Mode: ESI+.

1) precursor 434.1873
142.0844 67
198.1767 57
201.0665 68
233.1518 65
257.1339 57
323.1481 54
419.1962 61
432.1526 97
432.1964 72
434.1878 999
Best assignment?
Likely formula C17H31N5O4S2 ([M+H]+, ion C17H32N5O4S2+). This scan alone may not settle the call. Elutes at 1.6 min.
Fragment ions: 201.0665 C11H9N2O2+; 233.1518 C13H19N3O+•; 323.1481 C16H25N3S2+•; 434.1878 precursor

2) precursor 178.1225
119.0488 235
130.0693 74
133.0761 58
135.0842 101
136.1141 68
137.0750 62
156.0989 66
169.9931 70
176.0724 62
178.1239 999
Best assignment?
Likely formula C11H15NO ([M+H]+, ion C11H16NO+). Elutes at 1.6 min.

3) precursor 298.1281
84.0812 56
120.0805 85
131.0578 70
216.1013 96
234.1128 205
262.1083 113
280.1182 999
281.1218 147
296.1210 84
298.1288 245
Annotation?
Likely formula C14H19NO6 ([M+H]+, ion C14H20NO6+). Class: Carboxylic acids and derivatives. Elutes at 1.6 min.
Candidates for C14H19NO6 [M+H]+, with the chance of each: O=C(O)C(Cc1ccccc1)NCC1(O)OCC(O)C1O, p=24%; O=C(O)C(Cc1ccccc1)NCC(=O)C(O)C(O)CO, p=19%; something else, p=57%
Fragment ions: 84.0812 C5H10N+; 120.0805 C8H10N+ (loss of C6H10O6); 216.1013 C13H14NO2+ (loss of CH6O4); 234.1128 C13H16NO3+ (loss of CH2O2 + H2O); 280.1182 C14H18NO5+ (loss of H2O); 298.1288 precursor

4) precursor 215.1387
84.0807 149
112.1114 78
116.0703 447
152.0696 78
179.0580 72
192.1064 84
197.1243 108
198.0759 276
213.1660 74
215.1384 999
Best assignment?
Likely formula C10H18N2O3 ([M+H]+, ion C10H19N2O3+). Elutes at 1.6 min.

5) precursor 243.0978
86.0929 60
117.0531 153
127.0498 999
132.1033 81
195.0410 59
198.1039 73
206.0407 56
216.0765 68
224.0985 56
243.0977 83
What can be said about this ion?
Likely formula C10H14N2O5 ([M+H]+, ion C10H15N2O5+). Elutes at 1.6 min.
Candidates for C10H14N2O5 [M+H]+, with the chance of each: Thymidine, Cc1cn(C2CC(O)C(CO)O2)c(=O)[nH]c1=O, p=25%; something else, p=75%
Fragment ions: 127.0498 C5H7N2O2+ (loss of C5H8O3); 243.0977 precursor

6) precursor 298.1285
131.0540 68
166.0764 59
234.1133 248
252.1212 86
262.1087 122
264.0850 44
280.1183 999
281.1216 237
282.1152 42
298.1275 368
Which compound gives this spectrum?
Likely formula C14H19NO6 ([M+H]+, ion C14H20NO6+). Elutes at 1.6 min.
Fragment ions: 234.1133 C13H16NO3+ (loss of CH2O2 + H2O); 280.1183 C14H18NO5+ (loss of H2O); 298.1275 precursor

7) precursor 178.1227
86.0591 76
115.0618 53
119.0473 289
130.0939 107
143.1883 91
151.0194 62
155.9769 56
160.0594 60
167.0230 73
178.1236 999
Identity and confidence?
The ion is C11H16NO+. This scan alone may not settle the call. Elutes at 1.6 min.

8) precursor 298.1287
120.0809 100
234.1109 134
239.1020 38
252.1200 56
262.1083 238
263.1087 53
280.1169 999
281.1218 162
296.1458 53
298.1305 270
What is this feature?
The ion is C14H20NO6+. This scan alone may not settle the call. Elutes at 1.6 min.
Fragment ions: 120.0809 C8H10N+ (loss of C6H10O6); 280.1169 C14H18NO5+ (loss of H2O); 298.1305 precursor

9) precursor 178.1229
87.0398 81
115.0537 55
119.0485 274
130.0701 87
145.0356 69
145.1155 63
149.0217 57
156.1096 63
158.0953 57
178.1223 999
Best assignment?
The ion is C11H16NO+. This scan alone may not settle the call. Elutes at 1.6 min.

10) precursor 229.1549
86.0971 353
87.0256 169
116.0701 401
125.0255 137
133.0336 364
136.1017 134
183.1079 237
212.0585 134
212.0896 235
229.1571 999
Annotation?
By mass alone: 116.0701 C5H10NO2+. Elutes at 1.6 min.

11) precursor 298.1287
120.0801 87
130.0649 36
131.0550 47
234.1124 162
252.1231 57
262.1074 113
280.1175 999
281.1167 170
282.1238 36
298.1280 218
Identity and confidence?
Likely formula C14H19NO6 ([M+H]+, ion C14H20NO6+). Class: Carboxylic acids and derivatives. Elutes at 1.6 min.
Candidates for C14H19NO6 [M+H]+, with the chance of each: O=C(O)C(Cc1ccccc1)NCC1(O)OCC(O)C1O, p=24%; O=C(O)C(Cc1ccccc1)NCC(=O)C(O)C(O)CO, p=19%; something else, p=57%
Fragment ions: 120.0801 C8H10N+ (loss of C6H10O6); 234.1124 C13H16NO3+ (loss of CH2O2 + H2O); 252.1231 C13H18NO4+ (loss of CH2O2); 262.1074 C14H16NO4+ (loss of 2 H2O); 280.1175 C14H18NO5+ (loss of H2O); 298.1280 precursor

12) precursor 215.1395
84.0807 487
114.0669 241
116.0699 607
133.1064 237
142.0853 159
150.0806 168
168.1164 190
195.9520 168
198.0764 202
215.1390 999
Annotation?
The ion is C10H19N2O3+. This scan alone may not settle the call. Elutes at 1.6 min.

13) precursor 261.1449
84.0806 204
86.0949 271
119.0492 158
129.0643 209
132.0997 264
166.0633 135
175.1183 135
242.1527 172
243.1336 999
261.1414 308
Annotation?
Likely formula C11H20N2O5 ([M+H]+, ion C11H21N2O5+). Class: Carboxylic acids and derivatives. This scan alone may not settle the call. Elutes at 1.6 min.
Candidates for C11H20N2O5 [M+H]+, with the chance of each: gamma-Glutamylleucine, CC(C)CC(NC(=O)CCC(N)C(=O)O)C(=O)O, p=24%; Glu-Leu, CC(C)CC(NC(=O)C(N)CCC(=O)O)C(=O)O, p=13%; glutamylisoleucine, CCC(C)C(NC(=O)C(N)CCC(=O)O)C(=O)O, p=3%; 2-[[(4S)-4-amino-4-carboxybutanoyl]amino]hexanoic acid, CCCCC(NC(=O)CCC(N)C(=O)O)C(=O)O, p=3%; something else, p=57%
Fragment ions: 84.0806 C5H10N+ (loss of C6H11NO5); 119.0492 C8H7O+ (loss of C3H14N2O4); 166.0633 C9H10O3+•; 243.1336 C11H19N2O4+ (loss of H2O); 261.1414 precursor

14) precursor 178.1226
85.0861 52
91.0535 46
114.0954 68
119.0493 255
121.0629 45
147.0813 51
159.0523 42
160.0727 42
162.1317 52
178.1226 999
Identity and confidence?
Likely formula C11H15NO ([M+H]+, ion C11H16NO+). Elutes at 1.6 min.

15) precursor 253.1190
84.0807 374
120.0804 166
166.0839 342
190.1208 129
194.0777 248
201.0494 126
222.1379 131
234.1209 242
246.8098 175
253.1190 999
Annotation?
Ion formula probably C12H17N2O4+. This scan alone may not settle the call. Elutes at 1.6 min.

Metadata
Organism or sample type: Mus musculus
Mass spectrometer: maXis
Preparation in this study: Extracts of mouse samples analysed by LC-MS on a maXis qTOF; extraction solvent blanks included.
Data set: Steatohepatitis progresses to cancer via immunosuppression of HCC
Tags: HCC, NAFLD, NASH
